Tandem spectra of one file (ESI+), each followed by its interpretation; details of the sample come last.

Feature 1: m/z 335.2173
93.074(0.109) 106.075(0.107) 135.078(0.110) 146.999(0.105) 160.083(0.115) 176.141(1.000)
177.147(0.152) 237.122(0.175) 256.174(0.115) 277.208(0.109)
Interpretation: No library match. No formula scored well. RT = 4.8 min

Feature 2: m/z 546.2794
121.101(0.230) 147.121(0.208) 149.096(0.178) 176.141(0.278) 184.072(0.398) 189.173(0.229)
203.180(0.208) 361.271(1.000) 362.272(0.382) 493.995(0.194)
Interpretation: Ion formula probably C26H45NO9P+. A better scan would help confirm this. RT = 5.4 min.
Fragment ions: m/z 121.101 C9H13+ | m/z 149.096 C10H13O+ | m/z 203.180 C15H23+ | m/z 361.271 C23H37O3+

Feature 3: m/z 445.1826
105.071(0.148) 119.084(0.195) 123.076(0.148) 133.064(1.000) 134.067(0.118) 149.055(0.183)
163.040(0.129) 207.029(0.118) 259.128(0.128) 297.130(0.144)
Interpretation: Ion formula probably C24H29O8+. A better scan would help confirm this. RT = 3.8 min.
Fragment ions: m/z 119.084 C9H11+ | m/z 133.064 C9H9O+ | m/z 163.040 C9H7O3+ | m/z 207.029 C10H7O5+ | m/z 297.130 C15H21O6+

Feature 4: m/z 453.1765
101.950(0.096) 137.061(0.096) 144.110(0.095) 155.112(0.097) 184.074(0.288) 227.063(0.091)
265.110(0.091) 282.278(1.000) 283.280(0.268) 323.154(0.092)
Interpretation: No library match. No formula scored well. RT = 5.1 min

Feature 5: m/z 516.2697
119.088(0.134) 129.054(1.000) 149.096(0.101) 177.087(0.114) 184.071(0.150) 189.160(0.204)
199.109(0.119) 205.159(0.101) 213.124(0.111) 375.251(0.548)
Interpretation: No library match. No formula scored well. Mass differences fit C2H8NO4P to 375.251. RT = 4.8 min

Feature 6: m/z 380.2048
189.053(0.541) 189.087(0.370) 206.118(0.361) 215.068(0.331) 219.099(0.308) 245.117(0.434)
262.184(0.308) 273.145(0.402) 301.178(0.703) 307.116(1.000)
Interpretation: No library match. No formula scored well. RT = 3.9 min

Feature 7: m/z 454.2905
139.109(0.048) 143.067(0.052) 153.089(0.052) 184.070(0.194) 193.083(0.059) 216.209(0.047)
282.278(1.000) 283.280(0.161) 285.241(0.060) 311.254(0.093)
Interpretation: Tentatively GPNAE 16:0, CCCCCCCCCCCCCCCC(=O)NCCOP(=O)(O)OCC(O)CO or a related isomer (C21H44NO7P, [M+H]+). Likely class: Glycerophospholipids. RT = 5.1 min.
Fragment ions: m/z 282.278 C18H36NO+ | m/z 285.241 C17H33O3+
Possible structures for C21H44NO7P [M+H]+ (probability): 0.46 GPNAE 16:0, CCCCCCCCCCCCCCCC(=O)NCCOP(=O)(O)OCC(O)CO | 0.54 none of these

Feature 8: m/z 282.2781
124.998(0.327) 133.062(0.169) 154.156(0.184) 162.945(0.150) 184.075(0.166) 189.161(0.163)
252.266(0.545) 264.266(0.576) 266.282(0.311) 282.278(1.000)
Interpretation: Ion formula C18H36NO+; adduct and structure open. RT = 5.5 min

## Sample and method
Organism: Homo sapiens
MS platform: maXis
Preparation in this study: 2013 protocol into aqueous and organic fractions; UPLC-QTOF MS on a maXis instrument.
Method: organic extract, maXis
Material: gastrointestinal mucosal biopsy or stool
Project: Human dataset
